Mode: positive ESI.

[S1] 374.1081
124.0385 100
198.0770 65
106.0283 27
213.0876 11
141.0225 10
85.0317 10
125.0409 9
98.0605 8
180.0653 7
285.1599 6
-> Losses from the precursor: C6H8O6 to 198.0770. Composition C15H20NO10+; not identified further. This scan alone may not settle the call. (p = 0.95). It comes off at 1.0 min.

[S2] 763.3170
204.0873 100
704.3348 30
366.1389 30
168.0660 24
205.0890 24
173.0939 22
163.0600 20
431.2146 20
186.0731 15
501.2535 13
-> By mass alone: 168.0660 C8H10NO3+. Formula: undetermined. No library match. It comes off at 2.5 min.

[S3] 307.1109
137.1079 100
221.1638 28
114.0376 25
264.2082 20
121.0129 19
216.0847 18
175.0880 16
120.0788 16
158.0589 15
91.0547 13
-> By mass alone: 91.0547 C7H7+. Formula: undetermined. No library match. It comes off at 2.6 min.

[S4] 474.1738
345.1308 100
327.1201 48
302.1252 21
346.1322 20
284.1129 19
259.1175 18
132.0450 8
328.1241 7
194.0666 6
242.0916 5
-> Losses from the precursor: C5H7NO3 to 345.1308. [M+H]+ of C20H23N7O7, probably Folinic acid, Nc1nc(=O)c2c([nH]1)NCC(CNc1ccc(C(=O)NC(CCC(=O)O)C(=O)O)cc1)N2C=O. Class: Carboxylic acids and derivatives. (p = 0.75). It comes off at 2.6 min.
Ranked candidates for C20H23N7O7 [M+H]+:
  Folinic acid, Nc1nc(=O)c2c([nH]1)NCC(CNc1ccc(C(=O)NC(CCC(=O)O)C(=O)O)cc1)N2C=O, p=0.75
  CN1C(=O)c2nc(N)nc(=O)n2CC1CNc1ccc(C(=O)NC(CCC(=O)O)C(=O)O)cc1, p=0.05
  10-Formyltetrahydrofolate, Nc1nc2c(c(=O)[nH]1)NC(CN(C=O)c1ccc(C(=O)NC(CCC(=O)O)C(=O)O)cc1)CN2, p=0.03
  something else, p=0.17

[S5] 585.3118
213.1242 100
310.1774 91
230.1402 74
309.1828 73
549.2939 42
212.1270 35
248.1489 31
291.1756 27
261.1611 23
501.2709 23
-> C27H45N4O10+; most likely C27H44N4O10 as [M+H]+. No structure assigned. Class: Carboxylic acids and derivatives. (p = 0.93). It comes off at 2.9 min.
Ranked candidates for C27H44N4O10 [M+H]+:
  CC(C)CC(NCC(=O)C(O)C(O)C(O)CO)C(=O)N1CCCC1C(=O)N1CCCC1C(=O)N1CCCC1C(=O)O (in silico), p=0.15
  CCC(C)C(NCC(=O)C(O)C(O)C(O)CO)C(=O)N1CCCC1C(=O)N1CCCC1C(=O)N1CCCC1C(=O)O (in silico), p=0.05
  something else, p=0.80

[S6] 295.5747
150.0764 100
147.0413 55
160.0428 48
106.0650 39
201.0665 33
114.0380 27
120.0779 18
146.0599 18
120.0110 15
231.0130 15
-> Formula: undetermined. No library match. It comes off at 2.9 min.

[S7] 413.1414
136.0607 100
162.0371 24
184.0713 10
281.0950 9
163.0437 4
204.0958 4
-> [M+H]+ of C15H20N6O8; best candidate, uncertain: N6-Threonylcarbamoyladenosine, CC(O)C(NC(=O)Nc1ncnc2c1ncn2C1OC(CO)C(O)C1O)C(=O)O. (p = 0.55). It comes off at 2.9 min.
Ranked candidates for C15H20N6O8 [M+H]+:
  N6-Threonylcarbamoyladenosine, CC(O)C(NC(=O)Nc1ncnc2c1ncn2C1OC(CO)C(O)C1O)C(=O)O, p=0.55
  CC(O)C(NC(=O)OCC1OC(n2cnc3c(N)ncnc32)C(O)C1O)C(=O)O, p=0.20
  something else, p=0.25

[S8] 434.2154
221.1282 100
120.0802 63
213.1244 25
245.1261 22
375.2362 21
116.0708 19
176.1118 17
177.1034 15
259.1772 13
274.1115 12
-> By mass alone: 120.0802 C8H10N+, 116.0708 C5H10NO2+. Formula: undetermined. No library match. It comes off at 3.2 min.

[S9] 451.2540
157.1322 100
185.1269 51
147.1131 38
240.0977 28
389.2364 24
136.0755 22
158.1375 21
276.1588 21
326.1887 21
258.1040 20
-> By mass alone: 136.0755 C8H10NO+. Formula: undetermined. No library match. It comes off at 3.2 min.

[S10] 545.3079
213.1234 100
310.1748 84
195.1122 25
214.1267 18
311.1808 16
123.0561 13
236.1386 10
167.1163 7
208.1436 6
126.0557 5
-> C27H41N6O6+; most likely C27H40N6O6 as [M+H]+. No structure assigned. (p = 0.77). It comes off at 3.2 min.

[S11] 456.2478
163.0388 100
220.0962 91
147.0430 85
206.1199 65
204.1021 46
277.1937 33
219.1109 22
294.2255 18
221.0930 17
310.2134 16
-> C25H34N3O5+; most likely C25H33N3O5 as [M+H]+. No structure assigned. (p = 0.75). It comes off at 3.5 min.

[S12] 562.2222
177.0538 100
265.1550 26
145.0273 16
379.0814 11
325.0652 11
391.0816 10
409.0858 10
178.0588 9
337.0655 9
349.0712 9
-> C27H36N3O8S+; most likely C27H35N3O8S as [M+H]+. No structure assigned. Class: Cinnamic acids and derivatives. (p = 0.79). It comes off at 3.6 min.
Ranked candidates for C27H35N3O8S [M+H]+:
  COc1cc(C=CC(=O)NCCCCNC(=O)CC(SCC(N)C(=O)O)c2ccc(O)c(OC)c2)ccc1O (in silico), p=0.17
  something else, p=0.83

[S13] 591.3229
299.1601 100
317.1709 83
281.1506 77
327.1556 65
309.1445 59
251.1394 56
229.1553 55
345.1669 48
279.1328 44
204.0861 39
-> C26H47N4O11+; most likely C26H46N4O11 as [M+H]+. No structure assigned. (p = 0.75). It comes off at 3.6 min.

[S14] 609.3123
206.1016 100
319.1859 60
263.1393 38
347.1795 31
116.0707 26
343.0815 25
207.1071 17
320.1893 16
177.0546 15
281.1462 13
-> C29H45N4O10+; most likely C29H44N4O10 as [M+H]+. No structure assigned. This scan alone may not settle the call. (p = 0.84). It comes off at 3.7 min.

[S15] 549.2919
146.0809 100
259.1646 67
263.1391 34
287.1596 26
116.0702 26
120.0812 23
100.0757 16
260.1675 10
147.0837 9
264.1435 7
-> Tentative composition C27H41N4O8+. (p = 0.63). It comes off at 3.7 min.

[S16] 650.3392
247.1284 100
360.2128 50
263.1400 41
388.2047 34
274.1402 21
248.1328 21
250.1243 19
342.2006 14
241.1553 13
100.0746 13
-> C31H48N5O10+; most likely C31H47N5O10 as [M+H]+. No structure assigned. Class: Carboxylic acids and derivatives. (p = 0.78). It comes off at 3.9 min.

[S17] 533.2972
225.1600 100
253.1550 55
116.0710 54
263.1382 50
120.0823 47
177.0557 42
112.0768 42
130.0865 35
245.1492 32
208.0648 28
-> Tentative composition C27H41N4O7+. (p = 0.73). It comes off at 3.9 min.

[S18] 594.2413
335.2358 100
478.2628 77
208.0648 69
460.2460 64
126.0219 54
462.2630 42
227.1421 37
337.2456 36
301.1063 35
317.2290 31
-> C26H44NO10S2+; most likely C26H43NO10S2 as [M+H]+. No structure assigned. Class: Steroids and steroid derivatives. (p = 0.79). It comes off at 4.0 min.

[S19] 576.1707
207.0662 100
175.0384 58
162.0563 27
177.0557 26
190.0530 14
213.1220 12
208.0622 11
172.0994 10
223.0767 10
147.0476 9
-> Tentative composition C27H30NO13+. This scan alone may not settle the call. (p = 0.86). It comes off at 4.0 min.

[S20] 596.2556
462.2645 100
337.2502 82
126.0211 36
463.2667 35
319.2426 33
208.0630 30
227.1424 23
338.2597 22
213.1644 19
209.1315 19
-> [M+H]+ of C26H45NO10S2; a weak lead is 3-Sulfocholyltaurine, CC(CCC(=O)NCCS(=O)(=O)O)C1CCC2C3C(O)CC4CC(OS(=O)(=O)O)CCC4(C)C3CC(O)C12C or something close to it. Class: Steroids and steroid derivatives. (p = 0.52). It comes off at 4.1 min.
Ranked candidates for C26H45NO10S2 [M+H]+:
  3-Sulfocholyltaurine, CC(CCC(=O)NCCS(=O)(=O)O)C1CCC2C3C(O)CC4CC(OS(=O)(=O)O)CCC4(C)C3CC(O)C12C, p=0.40
  CC(CCC(=O)NCCS(=O)(=O)O)C1CCC2C3C(OS(=O)(=O)O)CC4CC(O)CCC4(C)C3CC(O)C12C, p=0.13
  CC(CCC(=O)NCCS(=O)(=O)O)C1CCC2C3C(OS(=O)(=O)O)C(O)C4CC(O)CCC4(C)C3CCC12C, p=0.06
  something else, p=0.41

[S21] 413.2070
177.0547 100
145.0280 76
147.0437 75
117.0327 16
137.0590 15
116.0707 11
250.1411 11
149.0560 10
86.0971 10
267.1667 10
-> C23H29N2O5+; most likely C23H28N2O5 as [M+H]+. No structure assigned. Class: Cinnamic acids and derivatives. (p = 0.83). It comes off at 4.1 min.
Ranked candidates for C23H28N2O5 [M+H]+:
  COc1cc(C=CC(=O)NCCCCNC(=O)CCc2ccc(O)cc2)ccc1O (in silico), p=0.15
  COc1cc(C=CC(=O)N(CCCCN)C(=O)CCc2ccc(O)cc2)ccc1O (in silico), p=0.03
  something else, p=0.82

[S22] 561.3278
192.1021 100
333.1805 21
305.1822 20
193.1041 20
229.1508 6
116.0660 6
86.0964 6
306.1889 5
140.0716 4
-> Tentative composition C29H45N4O7+. (p = 0.62). It comes off at 4.1 min.

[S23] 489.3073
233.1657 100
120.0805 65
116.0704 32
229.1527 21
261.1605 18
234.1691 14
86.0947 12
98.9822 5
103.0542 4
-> Composition C26H41N4O5+; not identified further. Class: Polypeptides. (p = 1.00). It comes off at 4.2 min.

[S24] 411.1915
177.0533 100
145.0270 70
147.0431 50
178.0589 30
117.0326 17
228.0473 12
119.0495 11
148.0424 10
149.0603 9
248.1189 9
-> [M+H]+ of C23H26N2O5, probably COc1cc(C=CC(=O)NCCCCNC(=O)C=Cc2ccc(O)cc2)ccc1O. Class: Cinnamic acids and derivatives. (p = 0.75). It comes off at 4.2 min.
Ranked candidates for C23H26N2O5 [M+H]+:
  COc1cc(C=CC(=O)NCCCCNC(=O)C=Cc2ccc(O)cc2)ccc1O, p=0.75
  something else, p=0.25

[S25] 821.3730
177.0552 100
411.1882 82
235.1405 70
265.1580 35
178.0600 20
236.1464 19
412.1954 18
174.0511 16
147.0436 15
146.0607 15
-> Tentative composition C46H53N4O10+. (p = 0.90). It comes off at 4.3 min.

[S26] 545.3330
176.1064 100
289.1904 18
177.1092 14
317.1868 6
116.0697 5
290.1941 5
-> C29H45N4O6+; most likely C29H44N4O6 as [M+H]+. No structure assigned. (p = 0.78). It comes off at 4.4 min.

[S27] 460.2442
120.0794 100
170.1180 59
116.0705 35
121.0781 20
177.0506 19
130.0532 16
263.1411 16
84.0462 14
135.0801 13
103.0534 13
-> C24H34N3O6+; most likely C24H33N3O6 as [M+H]+. No structure assigned. Class: Carboxylic acids and derivatives. This scan alone may not settle the call. (p = 0.79). It comes off at 4.5 min.

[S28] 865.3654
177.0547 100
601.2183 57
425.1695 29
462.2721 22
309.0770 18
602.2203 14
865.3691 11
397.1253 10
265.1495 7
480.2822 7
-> Tentative composition C46H57O16+. This scan alone may not settle the call. It comes off at 4.5 min.

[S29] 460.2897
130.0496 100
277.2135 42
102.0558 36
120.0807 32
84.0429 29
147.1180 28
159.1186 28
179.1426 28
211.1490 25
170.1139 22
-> Tentative composition C23H42NO8+. It comes off at 4.5 min.

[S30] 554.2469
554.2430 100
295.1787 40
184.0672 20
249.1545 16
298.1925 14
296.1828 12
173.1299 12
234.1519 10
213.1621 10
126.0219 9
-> Formula: undetermined. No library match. It comes off at 4.6 min.

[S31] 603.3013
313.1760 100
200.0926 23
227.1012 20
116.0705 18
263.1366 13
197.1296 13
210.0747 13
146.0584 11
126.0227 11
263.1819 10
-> C30H43N4O9+; most likely C30H42N4O9 as [M+H]+. No structure assigned. This scan alone may not settle the call. (p = 0.82). It comes off at 4.6 min.

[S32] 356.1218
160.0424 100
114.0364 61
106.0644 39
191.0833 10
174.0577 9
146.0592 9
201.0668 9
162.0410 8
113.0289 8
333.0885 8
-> By mass alone: 106.0644 C7H8N+. Formula: undetermined. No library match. It comes off at 4.6 min.

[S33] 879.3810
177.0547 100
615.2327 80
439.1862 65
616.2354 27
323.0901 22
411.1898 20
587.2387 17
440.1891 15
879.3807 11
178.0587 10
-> C48H55N4O12+; most likely C48H54N4O12 as [M+H]+. No structure assigned. (p = 0.74). It comes off at 4.6 min.

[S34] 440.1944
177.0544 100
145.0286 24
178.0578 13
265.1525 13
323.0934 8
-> Likely metal adduct ion. (p = 0.59). It comes off at 4.7 min.

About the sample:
Sample origin: Mus musculus
MS platform: maXis
Preparation in this study: Fecal extracts analysed by LC-MS/MS on a maXis qTOF instrument; solvent blanks were run between samples.
Material: feces
Time: week 1
Method: maXis qTOF, LC-MS/MS
Treatment: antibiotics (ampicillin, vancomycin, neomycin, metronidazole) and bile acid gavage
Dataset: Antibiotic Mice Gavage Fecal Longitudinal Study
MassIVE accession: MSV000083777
